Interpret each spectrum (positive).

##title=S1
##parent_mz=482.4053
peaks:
89.0592[801]
103.9972[26]
133.0850[999]
177.1107[268]
195.1212[81] "C8H19O5+"
220.9328[27]
239.1471[77] "C10H23O6+"
263.3082[26]
278.8895[25]
283.1730[661] "C12H27O7+"
310.3071[25]
339.2864[27]
340.2899[31]
341.2924[152]
Result: Ion C25H56NO7+, likely [M+NH4]+ of C25H52O7; structure open. Likely class: Organooxygen compounds. Confidence 0.87. Observed at 4.5 min. Energy setting: 27.
Possible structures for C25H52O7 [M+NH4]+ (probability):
  CCCCCCCCCCCCCOCCOCCOCCOCCOCCOCCO, p=0.27
  CCCCCCCCCCCC(C)OCCOCCOCCOCCOCCOCCO (in silico), p=0.08
  something else, p=0.65

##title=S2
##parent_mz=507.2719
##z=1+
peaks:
198.9876[6]
273.1078[6] "C14H18NaO4+"
359.1802[32] "C19H28NaO5+"
377.2629[5]
387.1790[19] "C22H27O6+"
461.2155[10]
507.2679[999] "precursor"
Result: Tentatively CCCc1ccc(C2OC(C(O)CO)C3OC(c4ccc(CCC)cc4)OC(CCC)C3O2)cc1 (C29H40O6, [M+Na]+). A better scan would help confirm this. Confidence 0.51. Observed at 4.4 min. Energy setting: 27.
Possible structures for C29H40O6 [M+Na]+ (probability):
  CCCc1ccc(C2OC(C(O)CO)C3OC(c4ccc(CCC)cc4)OC(CCC)C3O2)cc1, p=0.51
  something else, p=0.49

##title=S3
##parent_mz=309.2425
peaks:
81.0695[628] "C6H9+"
93.0693[752] "C7H9+"
95.0851[451] "C7H11+"
99.0800[350] "C6H11O+"
105.0694[334] "C8H9+"
107.0848[493] "C8H11+"
121.1005[512] "C9H13+"
133.1004[457] "C10H13+"
135.1160[557] "C10H15+"
147.1162[334] "C11H15+"
151.1108[868] "C10H15O+"
161.1314[397] "C12H17+"
179.1420[899] "C12H19O+"
277.2145[999] "C18H29O2+ (loss of CH4O)"
Result: Probably FA 18:3;O methyl ester, C19H32O3, as [M+H]+. Confidence 0.74. Observed at 4.4 min. Energy setting: 27.

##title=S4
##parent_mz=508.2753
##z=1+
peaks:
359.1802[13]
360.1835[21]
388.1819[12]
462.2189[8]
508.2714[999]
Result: Tentatively CCCc1ccc(C2OC(C(O)CO)C3OC(c4ccc(CCC)cc4)OC(CCC)C3O2)cc1 (C29H40O6, [M+Na]+). The selected precursor is its M+1 isotope peak. Confidence 0.51. Observed at 4.4 min. Energy setting: 27.

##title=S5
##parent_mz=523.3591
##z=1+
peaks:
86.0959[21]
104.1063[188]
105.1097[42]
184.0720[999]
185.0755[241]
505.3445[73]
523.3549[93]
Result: Composition C26H53NO7P+; not identified further. The selected precursor is its M+1 isotope peak. Confidence 0.98. Observed at 4.4 min. Energy setting: 27.

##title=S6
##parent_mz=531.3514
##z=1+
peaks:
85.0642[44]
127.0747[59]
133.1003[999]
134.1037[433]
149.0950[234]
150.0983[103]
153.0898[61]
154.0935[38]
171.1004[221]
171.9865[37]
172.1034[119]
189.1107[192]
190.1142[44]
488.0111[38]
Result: Tentative composition C31H48NO6+. The selected precursor is its M+1 isotope peak. Confidence 0.71. Observed at 4.4 min. Energy setting: 27.

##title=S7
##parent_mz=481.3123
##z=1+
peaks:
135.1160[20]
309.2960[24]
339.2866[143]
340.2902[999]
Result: Composition C23H47NO7P+; not identified further. The selected precursor is its M+1 isotope peak. Observed at 4.4 min. Energy setting: 27.

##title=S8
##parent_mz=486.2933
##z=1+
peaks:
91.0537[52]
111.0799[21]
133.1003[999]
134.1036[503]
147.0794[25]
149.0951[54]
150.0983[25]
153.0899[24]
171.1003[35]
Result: Tentatively CCCc1ccc(C2OC(C(O)CO)C3OC(c4ccc(CCC)cc4)OC(CCC)C3O2)cc1 (C29H40O6, [M+H]+). The selected precursor is its M+1 isotope peak. Confidence 0.69. Observed at 4.4 min. Energy setting: 27.

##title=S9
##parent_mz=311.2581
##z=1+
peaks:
81.0694[863] "C6H9+"
95.0850[999] "C7H11+"
97.1006[413] "C7H13+"
107.0849[440] "C8H11+"
109.1005[786] "C8H13+"
121.1004[455] "C9H13+"
123.1160[371] "C9H15+"
125.0953[404] "C8H13O+"
135.1159[658] "C10H15+"
147.1158[373] "C11H15+"
153.1264[406] "C10H17O+"
183.1367[683] "C11H19O2+"
261.2193[404] "C18H29O+ (loss of CH6O2)"
279.2298[673] "C18H31O2+ (loss of CH4O)"
Result: Probably FA 18:2;O methyl ester, C19H34O3, as [M+H]+. Confidence 0.80. Observed at 4.4 min. Energy setting: 27.

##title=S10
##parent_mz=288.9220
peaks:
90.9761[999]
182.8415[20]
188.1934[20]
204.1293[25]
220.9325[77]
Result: Likely inorganic or metal-containing ion. Confidence 0.65. Observed at 4.4 min. Energy setting: 27.

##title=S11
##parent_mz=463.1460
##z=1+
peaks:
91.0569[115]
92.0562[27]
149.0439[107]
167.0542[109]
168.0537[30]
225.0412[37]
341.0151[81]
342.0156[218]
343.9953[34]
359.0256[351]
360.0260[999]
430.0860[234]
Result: Likely siloxane background ion. A better scan would help confirm this. Confidence 0.93. Observed at 4.4 min. Energy setting: 27.

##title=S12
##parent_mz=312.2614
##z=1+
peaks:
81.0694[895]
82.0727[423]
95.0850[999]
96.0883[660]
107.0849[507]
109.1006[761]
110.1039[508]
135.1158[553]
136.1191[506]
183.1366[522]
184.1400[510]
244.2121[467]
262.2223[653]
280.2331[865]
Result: Composition C19H35O3+; not identified further. The selected precursor is its M+1 isotope peak. Confidence 0.96. Observed at 4.5 min. Energy setting: 27.

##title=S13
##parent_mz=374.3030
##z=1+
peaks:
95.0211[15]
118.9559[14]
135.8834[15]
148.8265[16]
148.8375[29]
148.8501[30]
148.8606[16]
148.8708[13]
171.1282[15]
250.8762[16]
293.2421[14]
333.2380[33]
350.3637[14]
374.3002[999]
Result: Composition C22H41NNaO2+; not identified further. This ion alone may not settle the call. Observed at 4.4 min. Energy setting: 27.

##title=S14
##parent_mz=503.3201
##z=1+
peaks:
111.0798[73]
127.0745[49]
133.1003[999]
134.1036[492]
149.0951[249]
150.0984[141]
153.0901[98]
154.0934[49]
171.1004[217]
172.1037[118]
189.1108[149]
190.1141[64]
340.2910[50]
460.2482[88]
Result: Likely CCCc1ccc(C2OC(C(O)CO)C3OC(c4ccc(CCC)cc4)OC(CCC)C3O2)cc1 (C29H40O6, [M+NH4]+). The selected precursor is its M+1 isotope peak. Confidence 0.75. Observed at 4.4 min. Energy setting: 27.

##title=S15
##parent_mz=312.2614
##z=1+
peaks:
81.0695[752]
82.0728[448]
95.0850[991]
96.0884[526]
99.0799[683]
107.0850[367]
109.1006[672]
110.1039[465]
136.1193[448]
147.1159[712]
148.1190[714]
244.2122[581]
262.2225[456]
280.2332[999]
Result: Composition C19H35O3+; not identified further. The selected precursor is its M+1 isotope peak. Observed at 4.3 min. Energy setting: 27.

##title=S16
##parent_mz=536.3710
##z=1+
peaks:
184.0720[999] "C5H15NO4P+"
247.2400[43] "C18H31+"
265.2506[76] "C18H33O+"
339.2867[103] "C21H39O3+"
Result: Ion C27H55NO7P+, likely [M+H]+ of C27H54NO7P; structure open. Confidence 0.95. Observed at 4.3 min. Energy setting: 27.

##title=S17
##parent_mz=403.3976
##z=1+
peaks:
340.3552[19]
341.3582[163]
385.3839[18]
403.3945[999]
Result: Composition C24H52NO3+; not identified further. The selected precursor is its M+1 isotope peak. Observed at 4.4 min. Energy setting: 27.

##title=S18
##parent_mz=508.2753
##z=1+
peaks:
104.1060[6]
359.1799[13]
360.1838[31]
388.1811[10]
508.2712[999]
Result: Tentatively CCCc1ccc(C2OC(C(O)CO)C3OC(c4ccc(CCC)cc4)OC(CCC)C3O2)cc1 (C29H40O6, [M+Na]+). The selected precursor is its M+1 isotope peak. Confidence 0.51. Observed at 4.5 min. Energy setting: 27.

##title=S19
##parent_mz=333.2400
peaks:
83.0849[29] "C6H11+"
85.1007[216] "C6H13+"
99.0413[20] "C3H8NaO2+"
117.0900[28] "C6H13O2+"
135.0019[29]
169.0575[19]
225.1975[20]
333.2375[999] "precursor"
Result: Probably FA 18:2;O methyl ester, C19H34O3, as [M+Na]+. This ion alone may not settle the call. Confidence 0.75. Observed at 4.4 min. Energy setting: 27.

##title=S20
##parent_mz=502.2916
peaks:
85.0643[41] "C5H9O+"
91.0537[26]
109.0642[26]
111.0798[67] "C7H11O+"
127.0746[39]
133.1003[999] "C10H13+"
147.0795[31]
149.0951[254] "C10H13O+"
153.0899[94] "C9H13O2+"
164.0074[23]
171.1004[232] "C9H15O3+"
189.1108[170] "C9H17O4+"
339.2869[41] "C21H39O3+"
459.2450[82] "C21H41NaO7P+ (loss of C2H5N)"
Result: Ion C23H46NNaO7P+, likely [M+Na]+ of C23H46NO7P; structure open. A better scan would help confirm this. Confidence 0.92. The spectrum may be mixed. Observed at 4.3 min. Energy setting: 27.

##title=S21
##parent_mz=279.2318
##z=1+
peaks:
80.9474[281]
81.0694[546] "C6H9+"
93.0694[220] "C7H9+"
95.0850[636] "C7H11+"
107.0849[203] "C8H11+"
109.1005[379] "C8H13+"
121.1003[211] "C9H13+"
123.1158[215] "C9H15+"
135.1160[264] "C10H15+"
147.1159[226] "C11H15+"
149.0223[999]
243.2088[122] "C18H27+ (loss of 2 H2O)"
261.2194[135] "C18H29O+ (loss of H2O)"
279.2298[191] "precursor"
Result: Composition C18H31O2+; not identified further. Confidence 1.00. Observed at 4.4 min. Energy setting: 27.

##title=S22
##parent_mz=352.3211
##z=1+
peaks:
81.0694[608] "C6H9+"
83.0849[230] "C6H11+"
95.0850[999] "C7H11+"
97.1005[222] "C7H13+"
109.1005[677] "C8H13+"
121.1002[202] "C9H13+"
123.1158[399] "C9H15+"
135.1157[144] "C10H15+"
137.1314[192] "C10H17+"
149.1312[180] "C11H17+"
173.1313[119] "C13H17+"
317.2818[431] "C22H37O+ (loss of H2O + NH3)"
335.2917[945] "C22H39O2+ (loss of NH3)"
352.3179[121] "precursor"
Result: A weak lead: FA 22:3, C22H38O2, [M+NH4]+. Confidence 0.54. Observed at 4.5 min. Energy setting: 27.

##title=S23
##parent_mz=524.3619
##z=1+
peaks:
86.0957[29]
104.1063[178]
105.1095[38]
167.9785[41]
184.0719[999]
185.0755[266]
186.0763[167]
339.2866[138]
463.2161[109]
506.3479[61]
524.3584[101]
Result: Composition C26H53NO7P+; not identified further. The selected precursor is its M+2 isotope peak. Confidence 0.96. The spectrum may be mixed. Observed at 4.4 min. Energy setting: 27.

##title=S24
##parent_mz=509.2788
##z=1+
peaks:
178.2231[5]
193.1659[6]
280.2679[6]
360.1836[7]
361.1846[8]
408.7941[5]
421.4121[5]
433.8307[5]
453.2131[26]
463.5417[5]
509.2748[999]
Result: Tentative composition C29H40NaO6+. The selected precursor is its M+2 isotope peak. Observed at 4.4 min. Energy setting: 27.

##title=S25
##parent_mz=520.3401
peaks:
104.1064[69] "C5H14NO+"
184.0719[999] "C5H15NO4P+"
502.3261[29]
520.3353[28] "precursor"
Result: Ion C26H51NO7P+, likely [M+H]+ of C26H50NO7P; structure open. Likely class: Glycerophospholipids. Confidence 0.96. Observed at 4.5 min. Energy setting: 27.

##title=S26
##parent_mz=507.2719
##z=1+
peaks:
359.1802[42] "C19H28NaO5+"
387.1787[12] "C22H27O6+"
461.2148[6]
507.2678[999] "precursor"
Result: Tentatively CCCc1ccc(C2OC(C(O)CO)C3OC(c4ccc(CCC)cc4)OC(CCC)C3O2)cc1 (C29H40O6, [M+Na]+). A better scan would help confirm this. Confidence 0.51. Observed at 4.5 min. Energy setting: 27.
Possible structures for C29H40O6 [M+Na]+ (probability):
  CCCc1ccc(C2OC(C(O)CO)C3OC(c4ccc(CCC)cc4)OC(CCC)C3O2)cc1, p=0.51
  something else, p=0.49

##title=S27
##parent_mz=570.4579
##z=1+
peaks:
89.0592[891] "C4H9O2+"
133.0850[999] "C6H13O3+"
146.9808[89]
148.8246[101]
148.8360[95]
148.8474[89]
148.8587[67]
177.1109[373] "C8H17O4+"
206.9001[52]
283.1740[59] "C12H27O7+"
371.2246[306] "C16H35O9+"
420.7770[55]
485.6693[53]
511.2753[102]
Result: Tentative composition C29H64NO9+. The call may need more than this one scan. Confidence 0.76. Observed at 4.5 min. Energy setting: 27.

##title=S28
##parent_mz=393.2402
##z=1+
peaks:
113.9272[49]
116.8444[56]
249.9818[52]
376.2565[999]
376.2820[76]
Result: Composition C21H38KO4+; not identified further. This ion alone may not settle the call. Some main peaks are unassigned, so the spectrum may be mixed. Observed at 4.4 min. Energy setting: 27.

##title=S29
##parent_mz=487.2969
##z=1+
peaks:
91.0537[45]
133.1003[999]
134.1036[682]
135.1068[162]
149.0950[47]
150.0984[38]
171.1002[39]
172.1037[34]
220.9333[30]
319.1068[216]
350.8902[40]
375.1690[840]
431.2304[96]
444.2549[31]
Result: Tentative composition C29H41O6+. The selected precursor is its M+2 isotope peak. Observed at 4.5 min. Energy setting: 27.

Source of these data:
Organism: Helicoverpa armigera
MS platform: Thermo Fusion Tribrid Orbitrap
Time: late response (48 h)
Treatment: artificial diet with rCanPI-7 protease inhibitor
Medium: artificial diet
Method: positive mode
Material: whole larvae
Sample metadata: sample source: Late
Project: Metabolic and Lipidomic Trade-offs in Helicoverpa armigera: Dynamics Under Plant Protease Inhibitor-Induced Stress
